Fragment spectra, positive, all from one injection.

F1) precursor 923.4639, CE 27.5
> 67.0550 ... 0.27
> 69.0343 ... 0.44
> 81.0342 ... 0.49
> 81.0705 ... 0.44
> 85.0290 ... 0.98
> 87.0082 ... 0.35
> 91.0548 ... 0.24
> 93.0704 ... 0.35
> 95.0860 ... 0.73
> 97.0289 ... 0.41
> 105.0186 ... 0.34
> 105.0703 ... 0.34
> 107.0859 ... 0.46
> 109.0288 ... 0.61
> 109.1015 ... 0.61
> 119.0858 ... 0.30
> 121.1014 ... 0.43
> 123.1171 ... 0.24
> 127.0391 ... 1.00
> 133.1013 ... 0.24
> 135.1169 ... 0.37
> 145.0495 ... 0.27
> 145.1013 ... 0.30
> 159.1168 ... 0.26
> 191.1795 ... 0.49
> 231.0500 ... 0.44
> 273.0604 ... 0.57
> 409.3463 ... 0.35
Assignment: Ion formula probably C47H71O18+.

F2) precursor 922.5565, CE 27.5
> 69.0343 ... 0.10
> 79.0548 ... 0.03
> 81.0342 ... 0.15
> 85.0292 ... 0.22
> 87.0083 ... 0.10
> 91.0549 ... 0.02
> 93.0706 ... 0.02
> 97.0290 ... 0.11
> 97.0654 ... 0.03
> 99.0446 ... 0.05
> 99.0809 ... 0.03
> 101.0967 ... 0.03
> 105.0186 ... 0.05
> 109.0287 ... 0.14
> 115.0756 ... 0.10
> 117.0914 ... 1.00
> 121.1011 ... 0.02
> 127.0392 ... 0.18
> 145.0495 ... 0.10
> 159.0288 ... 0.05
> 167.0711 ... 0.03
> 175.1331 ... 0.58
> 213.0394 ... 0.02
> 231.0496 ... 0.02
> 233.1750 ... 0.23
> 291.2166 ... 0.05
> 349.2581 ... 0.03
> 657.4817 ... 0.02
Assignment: Low-mass fragments fit 127.0392 C6H7O3+, 117.0914 C6H13O2+, 115.0756 C6H11O2+, 109.0287 C6H5O2+, 97.0290 C5H5O2+, 87.0083 C3H3O3+.

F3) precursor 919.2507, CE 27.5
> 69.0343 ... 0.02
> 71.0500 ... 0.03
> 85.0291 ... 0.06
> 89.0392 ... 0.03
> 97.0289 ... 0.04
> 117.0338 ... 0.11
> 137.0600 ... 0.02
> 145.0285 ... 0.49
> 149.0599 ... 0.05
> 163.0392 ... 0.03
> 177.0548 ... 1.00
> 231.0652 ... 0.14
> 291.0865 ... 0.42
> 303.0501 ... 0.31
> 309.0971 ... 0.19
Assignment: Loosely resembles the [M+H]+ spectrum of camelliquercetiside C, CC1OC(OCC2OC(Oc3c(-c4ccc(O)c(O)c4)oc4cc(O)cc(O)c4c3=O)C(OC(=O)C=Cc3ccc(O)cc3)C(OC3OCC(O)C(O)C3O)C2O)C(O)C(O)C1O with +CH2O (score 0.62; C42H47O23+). Low-mass fragments fit 85.0291 C4H5O2+.

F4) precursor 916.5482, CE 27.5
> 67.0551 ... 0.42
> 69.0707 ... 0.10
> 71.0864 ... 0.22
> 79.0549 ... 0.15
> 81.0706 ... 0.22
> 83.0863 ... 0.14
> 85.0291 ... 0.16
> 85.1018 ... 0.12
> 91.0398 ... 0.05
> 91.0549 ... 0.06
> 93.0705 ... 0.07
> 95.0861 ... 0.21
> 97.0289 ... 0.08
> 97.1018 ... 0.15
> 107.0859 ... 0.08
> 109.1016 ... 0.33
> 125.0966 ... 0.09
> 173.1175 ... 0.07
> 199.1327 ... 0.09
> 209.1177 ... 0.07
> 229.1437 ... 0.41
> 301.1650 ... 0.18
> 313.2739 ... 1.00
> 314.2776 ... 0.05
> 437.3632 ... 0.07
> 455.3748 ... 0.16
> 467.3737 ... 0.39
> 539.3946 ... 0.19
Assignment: Low-mass fragments fit 125.0966 C8H13O+, 109.1016 C8H13+, 107.0859 C8H11+, 97.1018 C7H13+, 97.0289 C5H5O2+, 95.0861 C7H11+, 85.1018 C6H13+, 85.0291 C4H5O2+.

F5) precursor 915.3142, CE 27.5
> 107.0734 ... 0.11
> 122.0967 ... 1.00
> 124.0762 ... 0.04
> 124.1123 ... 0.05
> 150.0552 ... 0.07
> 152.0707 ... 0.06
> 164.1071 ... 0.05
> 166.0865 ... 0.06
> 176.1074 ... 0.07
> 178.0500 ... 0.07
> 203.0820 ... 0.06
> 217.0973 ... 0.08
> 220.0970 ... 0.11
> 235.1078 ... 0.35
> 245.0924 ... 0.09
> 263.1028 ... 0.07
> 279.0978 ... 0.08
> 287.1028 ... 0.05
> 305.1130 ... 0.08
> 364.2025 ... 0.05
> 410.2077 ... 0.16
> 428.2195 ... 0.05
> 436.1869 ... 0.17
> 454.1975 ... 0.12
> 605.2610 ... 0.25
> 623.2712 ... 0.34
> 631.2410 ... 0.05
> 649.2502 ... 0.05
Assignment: Low-mass fragments fit 152.0707 C8H10NO2+, 122.0967 C8H12N+.

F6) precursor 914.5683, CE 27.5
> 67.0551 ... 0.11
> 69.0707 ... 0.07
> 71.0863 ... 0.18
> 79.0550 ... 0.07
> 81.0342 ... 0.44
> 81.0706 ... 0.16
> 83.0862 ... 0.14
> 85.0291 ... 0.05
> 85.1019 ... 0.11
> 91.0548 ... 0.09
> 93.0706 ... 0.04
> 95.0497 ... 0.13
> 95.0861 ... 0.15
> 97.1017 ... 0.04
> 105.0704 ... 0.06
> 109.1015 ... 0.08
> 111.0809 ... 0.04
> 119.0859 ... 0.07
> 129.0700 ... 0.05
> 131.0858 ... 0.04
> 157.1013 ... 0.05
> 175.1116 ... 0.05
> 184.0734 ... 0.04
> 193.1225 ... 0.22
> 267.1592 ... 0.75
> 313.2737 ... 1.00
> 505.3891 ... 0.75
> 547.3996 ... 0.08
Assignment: Low-mass fragments fit 119.0859 C9H11+, 109.1015 C8H13+, 105.0704 C8H9+, 95.0861 C7H11+, 95.0497 C6H7O+, 91.0548 C7H7+, 83.0862 C6H11+, 81.0706 C6H9+.

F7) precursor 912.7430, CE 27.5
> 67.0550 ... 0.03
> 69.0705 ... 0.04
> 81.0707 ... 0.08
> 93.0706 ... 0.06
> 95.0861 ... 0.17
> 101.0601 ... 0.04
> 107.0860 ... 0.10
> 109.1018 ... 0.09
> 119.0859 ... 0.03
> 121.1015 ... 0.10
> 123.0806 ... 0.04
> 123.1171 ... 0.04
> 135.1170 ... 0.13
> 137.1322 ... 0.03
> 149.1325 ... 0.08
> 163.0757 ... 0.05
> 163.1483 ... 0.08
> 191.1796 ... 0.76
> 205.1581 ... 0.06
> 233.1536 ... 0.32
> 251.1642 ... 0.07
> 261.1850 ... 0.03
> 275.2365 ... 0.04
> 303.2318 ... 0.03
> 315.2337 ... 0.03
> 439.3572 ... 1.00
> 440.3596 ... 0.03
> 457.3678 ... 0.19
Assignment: Low-mass fragments fit 163.1483 C12H19+, 149.1325 C11H17+, 135.1170 C10H15+, 121.1015 C9H13+, 109.1018 C8H13+, 107.0860 C8H11+, 95.0861 C7H11+, 93.0706 C7H9+.

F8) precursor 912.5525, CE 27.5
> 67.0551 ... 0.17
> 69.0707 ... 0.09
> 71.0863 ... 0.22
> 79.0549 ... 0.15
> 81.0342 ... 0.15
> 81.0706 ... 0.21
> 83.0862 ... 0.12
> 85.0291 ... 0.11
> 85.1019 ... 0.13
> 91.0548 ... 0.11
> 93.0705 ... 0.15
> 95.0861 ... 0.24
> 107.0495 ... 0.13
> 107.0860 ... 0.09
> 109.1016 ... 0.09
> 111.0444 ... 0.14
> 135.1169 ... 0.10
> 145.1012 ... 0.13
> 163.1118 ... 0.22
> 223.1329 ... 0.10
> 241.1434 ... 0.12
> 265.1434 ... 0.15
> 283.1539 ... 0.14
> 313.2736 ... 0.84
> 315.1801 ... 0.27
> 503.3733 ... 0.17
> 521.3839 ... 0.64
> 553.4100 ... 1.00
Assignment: Likely formula C44H78O18 ([M+NH4]+, ion C44H82NO18+).

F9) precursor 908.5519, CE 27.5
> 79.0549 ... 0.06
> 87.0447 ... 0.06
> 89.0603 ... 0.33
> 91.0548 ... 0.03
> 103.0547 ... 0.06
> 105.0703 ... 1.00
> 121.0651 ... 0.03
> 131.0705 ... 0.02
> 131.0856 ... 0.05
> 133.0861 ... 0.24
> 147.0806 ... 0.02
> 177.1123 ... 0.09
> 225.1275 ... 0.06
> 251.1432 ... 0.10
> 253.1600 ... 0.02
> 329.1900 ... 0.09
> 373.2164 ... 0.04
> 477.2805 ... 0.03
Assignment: Low-mass fragments fit 133.0861 C6H13O3+, 131.0856 C10H11+, 105.0703 C8H9+, 103.0547 C8H7+, 89.0603 C4H9O2+, 87.0447 C4H7O2+. Often a marker: 133.0861 (polyethylene glycol unit), 89.0603 (polyethylene glycol unit); isomers are possible.

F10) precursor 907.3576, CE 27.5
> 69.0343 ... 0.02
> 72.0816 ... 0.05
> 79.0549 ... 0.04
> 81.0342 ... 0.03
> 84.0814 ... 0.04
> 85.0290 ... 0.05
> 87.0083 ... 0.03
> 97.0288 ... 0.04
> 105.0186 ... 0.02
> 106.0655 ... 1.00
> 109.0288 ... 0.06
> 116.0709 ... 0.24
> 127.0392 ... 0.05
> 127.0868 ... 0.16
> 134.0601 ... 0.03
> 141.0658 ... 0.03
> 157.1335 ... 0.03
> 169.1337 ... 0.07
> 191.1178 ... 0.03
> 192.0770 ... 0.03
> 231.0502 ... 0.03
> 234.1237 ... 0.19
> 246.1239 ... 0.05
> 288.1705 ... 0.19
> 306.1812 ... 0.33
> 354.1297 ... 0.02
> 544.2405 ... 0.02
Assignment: Low-mass fragments fit 169.1337 C9H17N2O+, 127.0868 C6H11N2O+, 127.0392 C6H7O3+, 116.0709 C5H10NO2+, 109.0288 C6H5O2+, 106.0655 C7H8N+.

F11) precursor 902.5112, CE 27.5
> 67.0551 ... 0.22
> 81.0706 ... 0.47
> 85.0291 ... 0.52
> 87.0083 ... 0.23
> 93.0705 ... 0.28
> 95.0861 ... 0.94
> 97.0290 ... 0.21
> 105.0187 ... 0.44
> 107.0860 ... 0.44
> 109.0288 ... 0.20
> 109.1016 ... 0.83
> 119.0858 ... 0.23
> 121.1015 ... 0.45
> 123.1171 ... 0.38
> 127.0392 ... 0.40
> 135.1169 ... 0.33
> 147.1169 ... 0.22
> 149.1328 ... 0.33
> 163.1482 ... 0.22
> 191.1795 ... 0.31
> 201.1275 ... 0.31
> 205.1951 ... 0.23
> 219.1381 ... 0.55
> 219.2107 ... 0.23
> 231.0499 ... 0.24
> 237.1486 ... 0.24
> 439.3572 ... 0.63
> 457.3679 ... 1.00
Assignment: Likely formula C45H72O17 ([M+NH4]+, ion C45H76NO17+).

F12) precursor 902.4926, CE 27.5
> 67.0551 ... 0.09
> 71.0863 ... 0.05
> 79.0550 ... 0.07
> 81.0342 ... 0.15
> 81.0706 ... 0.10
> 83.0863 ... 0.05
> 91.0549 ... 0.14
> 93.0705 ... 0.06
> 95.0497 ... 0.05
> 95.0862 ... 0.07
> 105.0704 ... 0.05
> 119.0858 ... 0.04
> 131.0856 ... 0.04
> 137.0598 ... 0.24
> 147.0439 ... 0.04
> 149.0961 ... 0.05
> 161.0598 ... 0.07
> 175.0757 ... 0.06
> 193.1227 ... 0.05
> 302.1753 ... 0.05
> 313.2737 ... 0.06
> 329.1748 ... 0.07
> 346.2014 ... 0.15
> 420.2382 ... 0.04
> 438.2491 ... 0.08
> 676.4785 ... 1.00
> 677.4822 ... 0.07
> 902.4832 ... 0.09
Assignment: Low-mass fragments fit 105.0704 C8H9+, 95.0862 C7H11+, 95.0497 C6H7O+, 93.0705 C7H9+, 91.0549 C7H7+.

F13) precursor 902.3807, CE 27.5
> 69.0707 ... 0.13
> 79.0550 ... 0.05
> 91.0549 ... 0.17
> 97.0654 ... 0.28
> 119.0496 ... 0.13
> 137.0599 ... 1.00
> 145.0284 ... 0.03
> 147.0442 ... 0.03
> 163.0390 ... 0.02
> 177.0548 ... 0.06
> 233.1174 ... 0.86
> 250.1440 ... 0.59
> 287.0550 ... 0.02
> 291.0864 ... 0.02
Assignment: Low-mass fragments fit 97.0654 C6H9O+, 91.0549 C7H7+. Often a marker: 91.0549 (benzyl or tropylium); isomers are possible.

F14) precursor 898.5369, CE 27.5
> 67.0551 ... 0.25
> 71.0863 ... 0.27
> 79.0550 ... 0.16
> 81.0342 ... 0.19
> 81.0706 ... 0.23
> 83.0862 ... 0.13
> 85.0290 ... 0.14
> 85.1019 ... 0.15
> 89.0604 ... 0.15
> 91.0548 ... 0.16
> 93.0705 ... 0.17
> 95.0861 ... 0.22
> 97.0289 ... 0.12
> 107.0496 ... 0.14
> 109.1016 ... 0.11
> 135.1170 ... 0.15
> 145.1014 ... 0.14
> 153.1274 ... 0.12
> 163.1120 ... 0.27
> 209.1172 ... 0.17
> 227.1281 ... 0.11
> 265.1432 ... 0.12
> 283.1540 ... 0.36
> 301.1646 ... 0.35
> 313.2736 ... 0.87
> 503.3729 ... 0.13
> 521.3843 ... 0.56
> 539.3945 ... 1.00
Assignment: Ion formula probably C43H80NO18+.

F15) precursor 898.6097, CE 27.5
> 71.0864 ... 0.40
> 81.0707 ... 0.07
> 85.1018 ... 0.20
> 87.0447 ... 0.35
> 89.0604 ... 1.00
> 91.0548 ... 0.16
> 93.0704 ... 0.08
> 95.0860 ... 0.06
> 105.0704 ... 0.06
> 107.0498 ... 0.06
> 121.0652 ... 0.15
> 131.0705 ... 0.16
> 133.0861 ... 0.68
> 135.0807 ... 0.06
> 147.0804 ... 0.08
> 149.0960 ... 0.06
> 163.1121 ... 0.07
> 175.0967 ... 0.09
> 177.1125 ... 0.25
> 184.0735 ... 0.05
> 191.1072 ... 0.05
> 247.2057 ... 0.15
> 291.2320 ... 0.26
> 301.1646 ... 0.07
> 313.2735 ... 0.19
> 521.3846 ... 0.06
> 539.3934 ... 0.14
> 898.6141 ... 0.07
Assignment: [M+NH4]+ of C45H84O16; a weak lead is CCCCCCCCCc1ccc(OCCOCCOCCOCCOCCOCCOCCOCCOCCOCCOCCOCCOCCOCCOCCO)cc1 or something close to it.
Possible structures for C45H84O16 [M+NH4]+ (probability): CCCCCCCCCc1ccc(OCCOCCOCCOCCOCCOCCOCCOCCOCCOCCOCCOCCOCCOCCOCCO)cc1: 39% | CCC(C)CCC(CC)c1ccc(OCCOCCOCCOCCOCCOCCOCCOCCOCCOCCOCCOCCOCCOCCOCCO)cc1: 4% | not listed: 57%

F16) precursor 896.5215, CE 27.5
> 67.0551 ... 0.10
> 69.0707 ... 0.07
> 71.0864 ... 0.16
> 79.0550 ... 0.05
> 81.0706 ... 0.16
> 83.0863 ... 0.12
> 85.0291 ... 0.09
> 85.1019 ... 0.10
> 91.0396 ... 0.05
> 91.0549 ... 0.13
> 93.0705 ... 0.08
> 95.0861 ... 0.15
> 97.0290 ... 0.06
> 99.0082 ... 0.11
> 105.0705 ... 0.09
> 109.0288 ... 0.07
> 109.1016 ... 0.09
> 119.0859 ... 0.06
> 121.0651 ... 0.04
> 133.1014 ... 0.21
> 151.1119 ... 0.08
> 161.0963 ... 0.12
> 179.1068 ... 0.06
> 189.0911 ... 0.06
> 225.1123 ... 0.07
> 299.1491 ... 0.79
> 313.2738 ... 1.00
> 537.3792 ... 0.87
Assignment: Likely formula C43H74O18 ([M+NH4]+, ion C43H78NO18+).

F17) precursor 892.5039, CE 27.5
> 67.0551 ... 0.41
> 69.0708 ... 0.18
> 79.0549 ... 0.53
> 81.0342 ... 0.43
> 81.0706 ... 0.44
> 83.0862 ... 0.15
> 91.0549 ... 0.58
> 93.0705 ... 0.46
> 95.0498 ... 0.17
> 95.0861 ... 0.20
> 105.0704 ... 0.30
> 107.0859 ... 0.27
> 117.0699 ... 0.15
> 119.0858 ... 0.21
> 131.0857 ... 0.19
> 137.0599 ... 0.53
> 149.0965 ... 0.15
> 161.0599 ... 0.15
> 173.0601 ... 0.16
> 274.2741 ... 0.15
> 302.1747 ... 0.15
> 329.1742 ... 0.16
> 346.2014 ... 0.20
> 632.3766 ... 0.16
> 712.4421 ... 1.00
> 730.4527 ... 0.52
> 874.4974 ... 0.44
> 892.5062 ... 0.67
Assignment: Mass differences fit C6H10O5 to 730.4527, C6H12O6 to 712.4421. Low-mass fragments fit 131.0857 C10H11+, 119.0858 C9H11+, 107.0859 C8H11+, 105.0704 C8H9+, 95.0861 C7H11+, 95.0498 C6H7O+, 93.0705 C7H9+, 91.0549 C7H7+. Often a marker: 91.0549 (benzyl or tropylium); isomers are possible.

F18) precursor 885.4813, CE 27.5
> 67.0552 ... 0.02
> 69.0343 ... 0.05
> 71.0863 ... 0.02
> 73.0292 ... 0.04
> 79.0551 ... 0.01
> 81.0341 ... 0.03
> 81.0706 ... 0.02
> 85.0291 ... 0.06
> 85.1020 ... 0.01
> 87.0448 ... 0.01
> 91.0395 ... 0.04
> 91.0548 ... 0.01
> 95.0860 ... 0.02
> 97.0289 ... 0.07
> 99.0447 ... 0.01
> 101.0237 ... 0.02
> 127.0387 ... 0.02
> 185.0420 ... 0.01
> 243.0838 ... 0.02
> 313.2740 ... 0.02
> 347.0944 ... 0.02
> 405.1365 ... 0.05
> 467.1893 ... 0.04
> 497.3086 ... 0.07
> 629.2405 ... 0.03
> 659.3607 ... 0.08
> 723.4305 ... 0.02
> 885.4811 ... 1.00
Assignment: Likely formula C43H74O17 ([M+Na]+, ion C43H74NaO17+).

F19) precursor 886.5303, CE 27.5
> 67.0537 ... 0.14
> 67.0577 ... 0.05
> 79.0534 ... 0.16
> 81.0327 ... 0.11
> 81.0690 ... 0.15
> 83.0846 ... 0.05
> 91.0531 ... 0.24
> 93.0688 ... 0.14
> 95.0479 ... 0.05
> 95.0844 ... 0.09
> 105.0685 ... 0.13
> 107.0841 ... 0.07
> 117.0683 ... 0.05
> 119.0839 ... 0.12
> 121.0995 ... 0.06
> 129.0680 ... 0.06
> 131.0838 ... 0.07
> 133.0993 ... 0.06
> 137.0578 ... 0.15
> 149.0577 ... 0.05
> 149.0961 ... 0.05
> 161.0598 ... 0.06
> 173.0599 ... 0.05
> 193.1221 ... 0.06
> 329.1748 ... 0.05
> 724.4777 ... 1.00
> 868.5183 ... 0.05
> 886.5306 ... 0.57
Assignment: Ion formula probably C49H76NO13+.

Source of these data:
Study organism: Adiantum capillus-veneris
MS platform: Q Exactive
Dataset: Reference metabolome of Adiantum capillus-veneris, several tissues, redundant spectra removed
